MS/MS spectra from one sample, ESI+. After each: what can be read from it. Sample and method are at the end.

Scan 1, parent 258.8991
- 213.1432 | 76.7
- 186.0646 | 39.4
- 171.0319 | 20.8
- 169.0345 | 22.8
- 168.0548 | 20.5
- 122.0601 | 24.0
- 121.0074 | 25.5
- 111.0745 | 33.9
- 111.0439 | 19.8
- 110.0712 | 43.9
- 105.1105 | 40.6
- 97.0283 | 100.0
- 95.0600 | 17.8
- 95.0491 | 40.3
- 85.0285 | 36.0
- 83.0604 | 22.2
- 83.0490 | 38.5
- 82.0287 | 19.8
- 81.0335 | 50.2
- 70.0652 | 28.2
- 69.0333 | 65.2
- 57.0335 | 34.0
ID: By mass alone: 57.0335 C3H5O+. Formula: undetermined. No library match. Retention time: 0.5 min. CE 60.

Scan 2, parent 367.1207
- 261.0084 | 2.0
- 205.0902 | 2.5
- 203.0525 | 100.0 <C6H12NaO6+>
- 187.0787 | 18.3
- 187.0578 | 60.5 <C6H12NaO5+>
- 169.0682 | 2.9
- 127.0578 | 2.4
- 97.0470 | 3.4
- 96.0441 | 2.1
- 91.0361 | 2.6
ID: Best ion formula, uncertain: C12H24NaO11+. Confidence 0.70. Retention time: 0.5 min. CE 60.

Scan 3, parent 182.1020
- 165.0758 | 21.5 <C6H13O5+ (NH3 lost)>
- 165.0582 | 12.9
- 164.0703 | 12.1
- 136.0757 | 100.0
- 129.0544 | 89.1 <C6H9O3+ (2 H2O + NH3 lost)>
- 119.9502 | 13.9
- 111.0441 | 29.2 <C6H7O2+ (H9NO3 lost)>
- 108.0808 | 21.4
- 105.9348 | 15.2
- 101.0595 | 43.2 <C5H9O2+ (CH7NO3 lost)>
- 91.0541 | 11.1
- 85.0284 | 20.0 <C4H5O2+ (C2H11NO3 lost)>
- 83.0490 | 89.5 <C5H7O+ (CH9NO4 lost)>
- 73.0284 | 17.1 <C3H5O2+>
- 72.9371 | 16.8
- 71.0492 | 17.6 <C4H7O+>
- 69.0334 | 86.1 <C4H5O+>
- 68.0494 | 14.3
- 57.0336 | 28.9 <C3H5O+>
- 56.0495 | 13.1
- 55.9345 | 65.4
- 55.0543 | 36.3 <C4H7+>
ID: C6H16NO5+; most likely C6H12O5 as [M+NH4]+. No structure assigned. Confidence 0.96. Retention time: 0.5 min. CE 60.
Possible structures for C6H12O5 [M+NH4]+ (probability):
- Desoxy-inosit, OC1CC(O)C(O)C(O)C1O 0.08
- Arabino-2-deoxyhexose, OCC1OC(O)CC(O)C1O 0.05
- not listed 0.87

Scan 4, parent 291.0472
- 193.0706 | 21.8 <C7H13O6+ (H3PO4 lost)>
- 157.0493 | 33.8 <C7H9O4+>
- 147.0650 | 50.2 <C6H11O4+>
- 139.0389 | 29.7 <C7H7O3+>
- 129.0545 | 62.2 <C6H9O3+>
- 127.0153 | 7.3 <C2H8O4P+>
- 121.0284 | 8.9 <C7H5O2+>
- 111.0439 | 65.8 <C6H7O2+>
- 105.0446 | 16.4
- 98.9841 | 100.0 <H4O4P+>
- 97.0285 | 11.5 <C5H5O2+>
- 95.0490 | 77.0 <C6H7O+>
- 93.0334 | 16.6 <C6H5O+>
- 87.0439 | 7.4 <C4H7O2+>
- 87.0074 | 4.7 <C3H3O3+>
- 85.0283 | 18.8 <C4H5O2+>
- 83.0490 | 83.5 <C5H7O+>
- 77.0384 | 6.8 <C6H5+>
- 69.0334 | 52.4 <C4H5O+>
- 67.0541 | 27.9 <C5H7+>
- 65.0385 | 21.4 <C5H5+>
- 55.0543 | 11.8 <C4H7+>
ID: C7H16O10P+; most likely C7H15O10P as [M+H]+. No structure assigned. Confidence 0.70. Retention time: 0.5 min. CE 60.
Possible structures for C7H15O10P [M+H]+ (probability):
- O=C(O)C(O)CC(O)C(O)C(O)COP(=O)(O)O (in silico) 0.15
- not listed 0.85

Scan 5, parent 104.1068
- 104.1067 | 100.0 <C5H14NO+ (precursor)>
- 60.0807 | 34.1 <C3H10N+ (C2H4O lost)>
- 59.0729 | 1.3
- 58.0651 | 6.0 <C3H8N+ (C2H6O lost)>
ID: Tentatively Choline, C[N+](C)(C)CCO or a related isomer (C5H14NO, [M]+). Class: Organonitrogen compounds. Confidence 0.62. Retention time: 0.4 min. CE 60.
Possible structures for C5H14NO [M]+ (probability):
- Choline, C[N+](C)(C)CCO 0.47
- not listed 0.53

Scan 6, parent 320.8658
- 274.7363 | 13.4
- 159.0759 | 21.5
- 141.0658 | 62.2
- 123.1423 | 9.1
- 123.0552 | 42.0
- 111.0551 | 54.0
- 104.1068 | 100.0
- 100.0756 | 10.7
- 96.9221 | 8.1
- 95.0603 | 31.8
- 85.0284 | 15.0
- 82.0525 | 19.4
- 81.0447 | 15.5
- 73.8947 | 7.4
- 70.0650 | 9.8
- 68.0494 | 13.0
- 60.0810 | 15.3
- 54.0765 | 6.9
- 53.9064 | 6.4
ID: By mass alone: 111.0551 C5H7N2O+, 104.1068 C5H14NO+, 100.0756 C5H10NO+, 95.0603 C5H7N2+, 85.0284 C4H5O2+, 81.0447 C4H5N2+, 70.0650 C4H8N+, 68.0494 C4H6N+, 60.0810 C3H10N+. Formula: undetermined. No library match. Retention time: 0.5 min. CE 60.

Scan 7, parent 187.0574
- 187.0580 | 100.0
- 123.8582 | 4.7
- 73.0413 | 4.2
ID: Composition C6H12NaO5+; not identified further. This ion alone may not settle the call. Retention time: 0.5 min. CE 60.

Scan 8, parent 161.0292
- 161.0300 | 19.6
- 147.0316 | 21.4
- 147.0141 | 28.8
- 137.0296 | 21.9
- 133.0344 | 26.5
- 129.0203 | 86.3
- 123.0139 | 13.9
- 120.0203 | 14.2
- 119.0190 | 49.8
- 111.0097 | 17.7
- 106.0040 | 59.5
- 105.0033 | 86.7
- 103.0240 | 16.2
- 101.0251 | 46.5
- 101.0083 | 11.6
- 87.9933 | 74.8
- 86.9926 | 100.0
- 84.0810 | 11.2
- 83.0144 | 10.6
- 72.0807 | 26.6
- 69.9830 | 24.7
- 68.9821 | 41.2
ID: Mass differences fit CO to 133.0344, C2H2O to 119.0190, C2H4O2 to 101.0083. Formula: undetermined. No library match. Retention time: 0.4 min. CE 60.

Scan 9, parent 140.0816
- 140.0816 | 37.4 <C6H10N3O+ (precursor)>
- 122.0712 | 15.9 <C6H8N3+ (H2O lost)>
- 122.0315 | 2.6
- 112.0390 | 2.6
- 96.0524 | 7.9
- 94.0367 | 2.2
- 84.0522 | 2.1
- 81.0446 | 100.0 <C4H5N2+ (C2H5NO lost)>
- 67.0543 | 2.1
- 66.0419 | 5.3
- 65.0385 | 2.8
- 54.0340 | 7.9 <C3H4N+ (C3H6N2O lost)>
ID: Tentatively 4-Amino-5-hydroxymethyl-2-methylpyrimidine, Cc1ncc(CO)c(=N)[nH]1 (C6H9N3O, [M+H]+). Class: Diazines. Confidence 0.52. Retention time: 0.5 min. CE 60.
Possible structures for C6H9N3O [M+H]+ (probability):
- 4-Amino-5-hydroxymethyl-2-methylpyrimidine, Cc1ncc(CO)c(=N)[nH]1 0.52
- not listed 0.48

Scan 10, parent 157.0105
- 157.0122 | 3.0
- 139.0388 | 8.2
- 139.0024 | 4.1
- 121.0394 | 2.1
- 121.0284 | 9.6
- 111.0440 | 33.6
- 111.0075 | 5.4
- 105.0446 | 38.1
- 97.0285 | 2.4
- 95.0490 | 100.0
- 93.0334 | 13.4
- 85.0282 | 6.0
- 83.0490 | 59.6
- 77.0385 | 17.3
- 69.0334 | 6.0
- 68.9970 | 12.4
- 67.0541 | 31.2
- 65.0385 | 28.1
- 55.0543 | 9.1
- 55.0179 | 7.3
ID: By mass alone: 85.0282 C4H5O2+, 55.0179 C3H3O+. Formula: undetermined. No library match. The spectrum may be mixed. Retention time: 0.6 min. CE 60.

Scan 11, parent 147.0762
- 130.0498 | 21.8 <C5H8NO3+ (NH3 lost)>
- 129.0546 | 4.5
- 111.0439 | 27.9
- 102.0548 | 4.9 <C4H8NO2+ (CH3NO lost)>
- 101.0427 | 2.1
- 87.0439 | 3.4
- 87.0076 | 11.1 <C3H3O3+ (C2H8N2 lost)>
- 85.0283 | 18.0 <C4H5O2+ (CH6N2O lost)>
- 84.0443 | 100.0 <C4H6NO+ (CH5NO2 lost)>
- 83.0490 | 49.5
- 73.0282 | 2.8
- 69.0334 | 83.2 <C4H5O+ (CH6N2O2 lost)>
- 68.9970 | 5.5 <C3HO2+ (C2H10N2O lost)>
- 67.0540 | 3.7
- 65.0385 | 3.6
- 57.0335 | 12.6 <C3H5O+ (C2H6N2O2 lost)>
- 56.0496 | 10.1 <C3H6N+ (C2H5NO3 lost)>
- 55.0543 | 12.9 <C4H7+ (CH4N2O3 lost)>
- 55.0179 | 2.2
- 53.0023 | 2.4
ID: Tentatively Glutamine, NC(=O)CCC(N)C(=O)O or a related isomer (C5H10N2O3, [M+H]+). Confidence 0.52. The spectrum may be mixed. Retention time: 0.5 min. CE 60.
Possible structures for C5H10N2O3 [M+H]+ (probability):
- Glutamine, NC(=O)CCC(N)C(=O)O 0.44
- not listed 0.56

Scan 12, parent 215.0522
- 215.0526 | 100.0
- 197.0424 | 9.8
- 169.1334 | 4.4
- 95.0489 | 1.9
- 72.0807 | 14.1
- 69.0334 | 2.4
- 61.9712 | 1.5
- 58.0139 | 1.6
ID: C7H12NaO6+; most likely C7H12O6 as [M+Na]+. No structure assigned. Retention time: 0.5 min. CE 60.

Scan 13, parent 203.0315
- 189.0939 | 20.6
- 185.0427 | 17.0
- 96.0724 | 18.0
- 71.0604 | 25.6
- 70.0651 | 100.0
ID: By mass alone: 71.0604 C3H7N2+, 70.0651 C4H8N+. Formula: undetermined. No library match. The spectrum may be mixed. Retention time: 0.5 min. CE 60.

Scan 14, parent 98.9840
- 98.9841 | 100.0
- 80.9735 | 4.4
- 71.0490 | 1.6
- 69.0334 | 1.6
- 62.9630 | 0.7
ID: Reads as inorganic or metal-containing ion. Confidence 0.80. Retention time: 0.5 min. CE 60.

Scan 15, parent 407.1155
- 388.4569 | 4.0
- 310.2146 | 3.7
- 215.0525 | 100.0 <C7H12NaO6+>
- 215.0189 | 15.4 <C8H7O7+>
- 111.0437 | 3.2
- 98.9840 | 6.7
- 83.0492 | 3.6
- 73.0278 | 2.9
- 55.9345 | 2.6
- 52.0034 | 2.3
ID: Tentatively Quinic acid, O=C(O)C1(O)CC(O)C(O)C(O)C1 or a related isomer (C7H12O6, [2M+Na]+). This ion alone may not settle the call. Confidence 0.56. Retention time: 0.6 min. CE 60.

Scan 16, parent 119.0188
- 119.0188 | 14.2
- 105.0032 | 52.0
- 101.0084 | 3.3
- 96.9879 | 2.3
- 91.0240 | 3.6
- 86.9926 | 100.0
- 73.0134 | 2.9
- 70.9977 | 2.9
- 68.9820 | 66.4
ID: Reads as magnesium adduct ion (MgC2H7O4+). Confidence 0.95. Retention time: 0.4 min. CE 60.

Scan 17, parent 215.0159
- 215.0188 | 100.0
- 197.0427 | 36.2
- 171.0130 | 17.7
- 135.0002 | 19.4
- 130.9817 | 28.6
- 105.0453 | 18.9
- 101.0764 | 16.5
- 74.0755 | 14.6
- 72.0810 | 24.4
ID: Composition C6H8NaO7+; not identified further. This ion alone may not settle the call. The spectrum may be mixed. Retention time: 0.6 min. CE 60.

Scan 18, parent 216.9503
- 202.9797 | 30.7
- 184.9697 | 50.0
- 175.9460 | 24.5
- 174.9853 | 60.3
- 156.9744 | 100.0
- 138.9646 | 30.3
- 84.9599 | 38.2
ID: Reads as inorganic or metal-containing ion. Confidence 0.65. The spectrum may be mixed. Retention time: 0.4 min. CE 60.

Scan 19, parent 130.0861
- 130.0862 | 15.8 <C6H12NO2+ (precursor)>
- 98.9841 | 5.0
- 86.0315 | 2.1
- 84.0807 | 100.0 <C5H10N+ (CH2O2 lost)>
- 84.0521 | 5.3
- 84.0443 | 13.4 <C4H6NO+ (C2H6O lost)>
- 70.0651 | 6.9 <C4H8N+ (C2H4O2 lost)>
- 70.0368 | 5.5
- 69.0334 | 3.1
- 58.0369 | 2.7
- 57.0336 | 2.2
- 56.0577 | 3.2
- 56.0495 | 6.4 <C3H6N+ (C3H6O2 lost)>
ID: Tentatively Pipecolic acid, O=C(O)C1CCCCN1 (C6H11NO2, [M+H]+). Class: Carboxylic acids and derivatives. Confidence 0.67. The spectrum may be mixed. Retention time: 0.5 min. CE 60.
Possible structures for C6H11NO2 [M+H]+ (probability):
- Pipecolic acid, O=C(O)C1CCCCN1 0.67
- not listed 0.33

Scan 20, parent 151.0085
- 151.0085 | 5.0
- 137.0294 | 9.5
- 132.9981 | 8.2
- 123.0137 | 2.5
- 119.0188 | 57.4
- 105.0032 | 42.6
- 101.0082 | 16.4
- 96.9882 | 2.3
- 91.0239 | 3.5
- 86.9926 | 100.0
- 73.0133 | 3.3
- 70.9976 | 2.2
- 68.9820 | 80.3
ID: Reads as magnesium adduct ion (MgC2H7O6+). Confidence 0.81. The spectrum may be mixed. Retention time: 0.4 min. CE 60.

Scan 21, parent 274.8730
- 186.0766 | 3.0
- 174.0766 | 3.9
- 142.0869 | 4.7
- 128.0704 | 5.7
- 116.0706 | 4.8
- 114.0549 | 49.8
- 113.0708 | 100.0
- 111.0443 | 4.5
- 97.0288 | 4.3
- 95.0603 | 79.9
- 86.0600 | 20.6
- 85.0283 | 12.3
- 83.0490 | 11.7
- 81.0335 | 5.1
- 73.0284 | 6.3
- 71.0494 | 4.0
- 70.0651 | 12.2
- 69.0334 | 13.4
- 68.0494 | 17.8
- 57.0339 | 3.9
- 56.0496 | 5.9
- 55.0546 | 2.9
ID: By mass alone: 73.0284 C3H5O2+, 70.0651 C4H8N+, 69.0334 C4H5O+, 68.0494 C4H6N+, 56.0496 C3H6N+. Formula: undetermined. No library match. Retention time: 0.5 min. CE 60.

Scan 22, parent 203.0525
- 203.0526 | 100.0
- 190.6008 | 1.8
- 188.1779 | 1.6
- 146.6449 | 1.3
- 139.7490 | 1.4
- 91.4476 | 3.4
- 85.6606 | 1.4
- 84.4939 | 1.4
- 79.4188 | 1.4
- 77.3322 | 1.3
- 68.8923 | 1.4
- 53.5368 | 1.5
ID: Best ion formula, uncertain: C6H12NaO6+. May be an in-source fragment. Retention time: 0.5 min. CE 60.

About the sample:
Organism: Quercus ilex
Instrument: Thermo Q Exactive Orbitrap
Run details: time: day 12; treatment: control (watered, not inoculated); material: leaf; method: positive mode; chromatography: Reversed phase; ACQUITY UPLC BEH C18 (100 x 2.1mm,1.7um)
Study: Untargeted metabolomics of Quercus ilex seedlings under drought and Phytophthora cinnamomi inoculation stresses
Repository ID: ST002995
